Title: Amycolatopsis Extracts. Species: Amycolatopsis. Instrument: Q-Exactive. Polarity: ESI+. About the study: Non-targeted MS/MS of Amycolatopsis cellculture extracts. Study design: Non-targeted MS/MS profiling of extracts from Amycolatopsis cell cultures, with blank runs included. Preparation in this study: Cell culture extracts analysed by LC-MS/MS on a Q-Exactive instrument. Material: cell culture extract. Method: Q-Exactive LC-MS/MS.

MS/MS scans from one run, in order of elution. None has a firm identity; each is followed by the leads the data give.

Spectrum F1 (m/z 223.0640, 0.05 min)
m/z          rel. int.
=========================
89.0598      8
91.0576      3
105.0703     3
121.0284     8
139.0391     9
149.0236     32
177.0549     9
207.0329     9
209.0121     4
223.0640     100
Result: Likely calcium adduct ion: CaC10H15O3+. (p = 0.57)

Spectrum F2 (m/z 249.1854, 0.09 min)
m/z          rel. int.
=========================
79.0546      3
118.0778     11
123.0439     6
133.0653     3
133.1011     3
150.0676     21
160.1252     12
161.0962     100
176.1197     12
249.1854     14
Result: Likely formula C16H24O2 ([M+H]+, ion C16H25O2+). (p = 0.85).
Fragment ions: 118.0778 = C9H10+• | 123.0439 = C7H7O2+ | 150.0676 = C9H10O2+• | 160.1252 = C12H16+• | 161.0962 = C11H13O+ | 176.1197 = C12H16O+• | 249.1854 = C16H25O2+ (precursor)

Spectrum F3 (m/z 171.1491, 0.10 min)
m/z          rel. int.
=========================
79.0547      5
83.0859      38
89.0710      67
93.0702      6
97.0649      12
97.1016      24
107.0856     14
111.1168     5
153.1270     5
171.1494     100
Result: Likely formula C9H18N2O ([M+H]+, ion C9H19N2O+). (p = 0.89).
Fragment ions: 79.0547 = C6H7+ | 83.0859 = C6H11+ | 89.0710 = C3H9N2O+ | 93.0702 = C7H9+ | 97.0649 = C6H9O+ | 97.1016 = C7H13+ | 107.0856 = C8H11+ | 111.1168 = C8H15+ | 171.1494 = C9H19N2O+ (precursor)

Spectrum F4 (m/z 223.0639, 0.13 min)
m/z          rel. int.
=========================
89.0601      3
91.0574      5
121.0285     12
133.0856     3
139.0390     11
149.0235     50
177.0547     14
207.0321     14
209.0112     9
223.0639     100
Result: Likely calcium adduct ion: CaC10H15O3+. (p = 0.57)

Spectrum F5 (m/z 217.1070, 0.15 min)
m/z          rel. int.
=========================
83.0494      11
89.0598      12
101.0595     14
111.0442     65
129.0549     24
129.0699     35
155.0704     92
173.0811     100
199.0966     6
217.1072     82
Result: Likely formula C10H16O5 ([M+H]+, ion C10H17O5+). (p = 0.73).
Fragment ions: 83.0494 = C5H7O+ | 89.0598 = C4H9O2+ | 101.0595 = C5H9O2+ | 111.0442 = C6H7O2+ | 129.0549 = C6H9O3+ | 155.0704 = C8H11O3+ | 173.0811 = C8H13O4+ | 199.0966 = C10H15O4+ | 217.1072 = C10H17O5+ (precursor)
Structure candidates, most likely first: Lactone G (AA-DEG), O=C1CCCCC(=O)OCCOCCO1 as [M+H]+ 0.30 | bis(2-hydroxyethyl) hexanedioate, O=C(CCCCC(=O)OCCO)OCCO as [M+H-H2O]+ 0.10 | 6-[2-(2-hydroxyethoxy)ethoxy]-6-oxohexanoic acid, O=C(O)CCCCC(=O)OCCOCCO as [M+H-H2O]+ 0.09 | other 0.51

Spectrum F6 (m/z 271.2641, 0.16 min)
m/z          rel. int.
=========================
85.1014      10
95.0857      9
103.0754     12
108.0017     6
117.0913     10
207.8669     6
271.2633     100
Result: Tentatively Methyl hexadecanoate, CCCCCCCCCCCCCCCC(=O)OC or a related isomer (C17H34O2, [M+H]+). Class: Fatty Acyls. (p = 0.61).
Fragment ions: 85.1014 = C6H13+ | 95.0857 = C7H11+ | 103.0754 = C5H11O2+ | 117.0913 = C6H13O2+ | 271.2633 = C17H35O2+ (precursor)
Structure candidates for C17H34O2 [M+H]+, most likely first: Methyl hexadecanoate, CCCCCCCCCCCCCCCC(=O)OC 0.61 | Ethyl pentadecanoate, CCCCCCCCCCCCCCC(=O)OCC 0.16 | other 0.23

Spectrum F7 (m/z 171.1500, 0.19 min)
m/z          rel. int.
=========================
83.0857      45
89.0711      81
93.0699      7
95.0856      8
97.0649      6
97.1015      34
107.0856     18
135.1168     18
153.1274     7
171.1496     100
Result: Likely formula C9H18N2O ([M+H]+, ion C9H19N2O+). (p = 0.86).
Fragment ions: 83.0857 = C6H11+ | 89.0711 = C3H9N2O+ | 93.0699 = C7H9+ | 95.0856 = C7H11+ | 97.0649 = C6H9O+ | 97.1015 = C7H13+ | 107.0856 = C8H11+ | 171.1496 = C9H19N2O+ (precursor)
Structure candidates for C9H18N2O [M+H]+, most likely first: 3-Cyclohexyl-1,1-dimethylurea, CN(C)C(=O)NC1CCCCC1 0.24 | 1-Cyclohexyl-3-ethylurea, CCNC(=O)NC1CCCCC1 0.05 | other 0.71

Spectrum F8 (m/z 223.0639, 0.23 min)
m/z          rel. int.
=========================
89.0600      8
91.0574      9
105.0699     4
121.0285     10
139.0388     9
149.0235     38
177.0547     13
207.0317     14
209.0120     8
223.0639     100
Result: Likely calcium adduct ion: CaC10H15O3+. (p = 0.57)

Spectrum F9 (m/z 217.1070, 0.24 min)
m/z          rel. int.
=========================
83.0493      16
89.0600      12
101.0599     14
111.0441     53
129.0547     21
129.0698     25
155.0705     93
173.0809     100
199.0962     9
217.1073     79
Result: Tentatively Lactone G (AA-DEG), O=C1CCCCC(=O)OCCOCCO1 or a related isomer (C10H16O5, [M+H]+). (p = 0.61).
Fragment ions: 83.0493 = C5H7O+ | 89.0600 = C4H9O2+ | 101.0599 = C5H9O2+ | 111.0441 = C6H7O2+ | 129.0547 = C6H9O3+ | 155.0705 = C8H11O3+ | 173.0809 = C8H13O4+ | 199.0962 = C10H15O4+ | 217.1073 = C10H17O5+ (precursor)
Structure candidates for C10H16O5 [M+H]+, most likely first: Lactone G (AA-DEG), O=C1CCCCC(=O)OCCOCCO1 0.39 | other 0.61

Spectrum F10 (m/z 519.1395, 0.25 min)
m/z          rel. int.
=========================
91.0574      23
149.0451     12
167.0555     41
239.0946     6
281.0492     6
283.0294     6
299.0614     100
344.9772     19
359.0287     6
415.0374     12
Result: Likely siloxane background ion. (p = 0.95)

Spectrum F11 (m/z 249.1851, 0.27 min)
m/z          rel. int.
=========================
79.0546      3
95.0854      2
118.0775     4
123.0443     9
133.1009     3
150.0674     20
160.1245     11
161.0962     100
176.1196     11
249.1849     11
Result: Likely formula C16H24O2 ([M+H]+, ion C16H25O2+). (p = 0.85).
Fragment ions: 123.0443 = C7H7O2+ | 150.0674 = C9H10O2+• | 160.1245 = C12H16+• | 161.0962 = C11H13O+ | 176.1196 = C12H16O+• | 249.1849 = C16H25O2+ (precursor)

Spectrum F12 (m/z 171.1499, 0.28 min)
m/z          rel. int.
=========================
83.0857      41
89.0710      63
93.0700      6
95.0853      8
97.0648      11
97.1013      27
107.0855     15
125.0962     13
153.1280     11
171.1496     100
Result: Likely formula C9H18N2O ([M+H]+, ion C9H19N2O+). (p = 0.89).
Fragment ions: 83.0857 = C6H11+ | 89.0710 = C3H9N2O+ | 93.0700 = C7H9+ | 95.0853 = C7H11+ | 97.0648 = C6H9O+ | 97.1013 = C7H13+ | 107.0855 = C8H11+ | 125.0962 = C8H13O+ | 171.1496 = C9H19N2O+ (precursor)

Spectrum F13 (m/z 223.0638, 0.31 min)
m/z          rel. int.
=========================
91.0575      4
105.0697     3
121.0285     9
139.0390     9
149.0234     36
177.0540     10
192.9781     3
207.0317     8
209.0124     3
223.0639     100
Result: Likely calcium adduct ion: CaC10H15O3+. (p = 0.57)

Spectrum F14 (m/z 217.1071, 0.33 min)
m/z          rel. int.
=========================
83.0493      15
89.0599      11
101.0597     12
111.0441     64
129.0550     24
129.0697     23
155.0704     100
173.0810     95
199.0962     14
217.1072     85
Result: Tentatively Lactone G (AA-DEG), O=C1CCCCC(=O)OCCOCCO1 or a related isomer (C10H16O5, [M+H]+). (p = 0.61).
Fragment ions: 83.0493 = C5H7O+ | 89.0599 = C4H9O2+ | 101.0597 = C5H9O2+ | 111.0441 = C6H7O2+ | 129.0550 = C6H9O3+ | 155.0704 = C8H11O3+ | 173.0810 = C8H13O4+ | 199.0962 = C10H15O4+ | 217.1072 = C10H17O5+ (precursor)
Structure candidates for C10H16O5 [M+H]+, most likely first: Lactone G (AA-DEG), O=C1CCCCC(=O)OCCOCCO1 0.38 | other 0.62

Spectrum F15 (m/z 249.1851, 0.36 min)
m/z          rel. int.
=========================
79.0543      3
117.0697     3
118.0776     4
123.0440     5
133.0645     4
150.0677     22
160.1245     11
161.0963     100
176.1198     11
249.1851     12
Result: Likely formula C16H24O2 ([M+H]+, ion C16H25O2+). (p = 0.85).
Fragment ions: 123.0440 = C7H7O2+ | 150.0677 = C9H10O2+• | 160.1245 = C12H16+• | 161.0963 = C11H13O+ | 176.1198 = C12H16O+• | 249.1851 = C16H25O2+ (precursor)

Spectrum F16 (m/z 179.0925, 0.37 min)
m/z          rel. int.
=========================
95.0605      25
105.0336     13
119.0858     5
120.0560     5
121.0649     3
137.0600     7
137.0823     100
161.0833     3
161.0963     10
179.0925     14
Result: Likely formula C8H10N4O ([M+H]+, ion C8H11N4O+). (p = 0.88).
Fragment ions: 95.0605 = C5H7N2+ | 120.0560 = C6H6N3+ | 137.0823 = C6H9N4+ | 179.0925 = C8H11N4O+ (precursor)

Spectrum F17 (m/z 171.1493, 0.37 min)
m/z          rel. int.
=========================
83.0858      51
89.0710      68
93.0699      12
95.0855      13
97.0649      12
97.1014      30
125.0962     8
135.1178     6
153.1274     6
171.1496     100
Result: Likely formula C9H18N2O ([M+H]+, ion C9H19N2O+). (p = 0.89).
Fragment ions: 83.0858 = C6H11+ | 89.0710 = C3H9N2O+ | 93.0699 = C7H9+ | 95.0855 = C7H11+ | 97.0649 = C6H9O+ | 97.1014 = C7H13+ | 125.0962 = C8H13O+ | 171.1496 = C9H19N2O+ (precursor)

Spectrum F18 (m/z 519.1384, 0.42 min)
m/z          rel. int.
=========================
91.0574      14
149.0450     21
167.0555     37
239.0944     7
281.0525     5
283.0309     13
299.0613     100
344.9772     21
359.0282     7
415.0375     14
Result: Likely siloxane background ion. (p = 0.95)

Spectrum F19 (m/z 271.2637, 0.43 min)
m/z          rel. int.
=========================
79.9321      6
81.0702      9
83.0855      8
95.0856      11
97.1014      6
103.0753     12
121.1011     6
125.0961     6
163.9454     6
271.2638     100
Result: [M+H]+ of C17H34O2; probably Methyl hexadecanoate, CCCCCCCCCCCCCCCC(=O)OC or a near isomer. Class: Fatty Acyls. (p = 0.74).
Fragment ions: 81.0702 = C6H9+ | 83.0855 = C6H11+ | 95.0856 = C7H11+ | 97.1014 = C7H13+ | 103.0753 = C5H11O2+ | 121.1011 = C9H13+ | 125.0961 = C8H13O+ | 271.2638 = C17H35O2+ (precursor)
Structure candidates for C17H34O2 [M+H]+, most likely first: Methyl hexadecanoate, CCCCCCCCCCCCCCCC(=O)OC 0.74 | other 0.26

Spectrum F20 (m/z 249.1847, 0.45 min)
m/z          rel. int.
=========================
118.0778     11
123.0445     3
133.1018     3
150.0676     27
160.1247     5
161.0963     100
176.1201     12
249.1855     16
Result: Likely formula C16H24O2 ([M+H]+, ion C16H25O2+). (p = 0.85).
Fragment ions: 118.0778 = C9H10+• | 150.0676 = C9H10O2+• | 161.0963 = C11H13O+ | 176.1201 = C12H16O+• | 249.1855 = C16H25O2+ (precursor)

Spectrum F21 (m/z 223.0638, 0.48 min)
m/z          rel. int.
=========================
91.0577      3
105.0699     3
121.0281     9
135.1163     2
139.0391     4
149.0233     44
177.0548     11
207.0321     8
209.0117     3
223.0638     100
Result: Likely calcium adduct ion: CaC10H15O3+. (p = 0.57)

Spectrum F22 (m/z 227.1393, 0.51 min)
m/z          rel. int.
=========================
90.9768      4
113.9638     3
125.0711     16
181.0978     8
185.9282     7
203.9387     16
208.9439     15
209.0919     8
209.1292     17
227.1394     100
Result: Likely formula C11H18N2O3 ([M+H]+, ion C11H19N2O3+).

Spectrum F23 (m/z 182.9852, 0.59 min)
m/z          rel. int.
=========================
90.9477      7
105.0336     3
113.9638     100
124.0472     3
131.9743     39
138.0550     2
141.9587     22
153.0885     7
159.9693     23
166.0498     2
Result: Likely inorganic or metal-containing ion. (p = 0.80)

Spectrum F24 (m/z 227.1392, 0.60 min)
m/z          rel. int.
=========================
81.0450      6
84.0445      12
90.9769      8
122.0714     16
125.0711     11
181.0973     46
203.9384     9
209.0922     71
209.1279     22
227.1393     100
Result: Tentative composition C11H19N2O3+. This scan alone may not settle the call.

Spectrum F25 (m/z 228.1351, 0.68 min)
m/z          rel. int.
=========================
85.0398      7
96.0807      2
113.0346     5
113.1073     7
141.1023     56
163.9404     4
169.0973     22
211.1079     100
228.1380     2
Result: Likely formula C10H17N3O3 ([M+H]+, ion C10H18N3O3+). Class: Carboxylic acids and derivatives. (p = 0.90).
Fragment ions: 85.0398 = C3H5N2O+ | 113.0346 = C4H5N2O2+ | 113.1073 = C6H13N2+ | 141.1023 = C7H13N2O+ | 169.0973 = C8H13N2O2+ | 211.1079 = C10H15N2O3+
Structure candidates for C10H17N3O3 [M+H]+, most likely first: Cordycedipeptide A, CCC(C)C1NC(=O)C(CC(N)=O)NC1=O 0.39 | CC(C)CC1NC(=O)C(CC(N)=O)NC1=O 0.20 | other 0.41

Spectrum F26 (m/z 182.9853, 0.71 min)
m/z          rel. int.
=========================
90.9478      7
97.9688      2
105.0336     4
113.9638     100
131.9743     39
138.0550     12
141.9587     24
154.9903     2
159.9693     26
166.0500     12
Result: Likely inorganic or metal-containing ion. (p = 0.80)

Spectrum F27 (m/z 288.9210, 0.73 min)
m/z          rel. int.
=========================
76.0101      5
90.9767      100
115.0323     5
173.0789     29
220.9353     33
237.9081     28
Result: Likely inorganic or metal-containing ion. (p = 0.80)

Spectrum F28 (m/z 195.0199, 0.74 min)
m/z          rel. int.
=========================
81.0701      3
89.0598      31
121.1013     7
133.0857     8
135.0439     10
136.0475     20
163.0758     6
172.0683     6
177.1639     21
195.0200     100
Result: Ion formula C6H8N2NaO2S+; adduct and structure open. This ion alone may not settle the call.

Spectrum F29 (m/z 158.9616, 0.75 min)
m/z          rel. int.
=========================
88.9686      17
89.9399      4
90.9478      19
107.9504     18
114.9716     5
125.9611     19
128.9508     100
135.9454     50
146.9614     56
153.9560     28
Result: Likely inorganic or metal-containing ion. (p = 0.80)

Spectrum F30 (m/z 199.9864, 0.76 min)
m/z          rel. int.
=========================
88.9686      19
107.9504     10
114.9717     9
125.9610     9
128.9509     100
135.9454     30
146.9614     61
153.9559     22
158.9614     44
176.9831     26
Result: Likely inorganic or metal-containing ion. (p = 0.80)

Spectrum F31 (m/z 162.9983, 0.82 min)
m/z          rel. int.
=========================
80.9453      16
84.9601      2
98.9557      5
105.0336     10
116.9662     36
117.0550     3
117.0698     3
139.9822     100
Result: Likely inorganic or metal-containing ion. (p = 0.80)

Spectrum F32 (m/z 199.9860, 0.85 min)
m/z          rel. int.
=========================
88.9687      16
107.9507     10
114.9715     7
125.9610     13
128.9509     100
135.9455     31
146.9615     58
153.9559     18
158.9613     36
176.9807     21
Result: Likely inorganic or metal-containing ion. (p = 0.80)

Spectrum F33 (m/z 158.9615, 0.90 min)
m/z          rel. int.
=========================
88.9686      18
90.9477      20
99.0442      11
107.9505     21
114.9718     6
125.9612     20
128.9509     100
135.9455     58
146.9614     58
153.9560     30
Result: Likely inorganic or metal-containing ion. (p = 0.80)

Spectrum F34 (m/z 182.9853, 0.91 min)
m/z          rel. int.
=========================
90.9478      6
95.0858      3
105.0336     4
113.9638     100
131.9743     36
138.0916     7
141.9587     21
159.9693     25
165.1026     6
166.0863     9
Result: Likely inorganic or metal-containing ion. (p = 0.80)
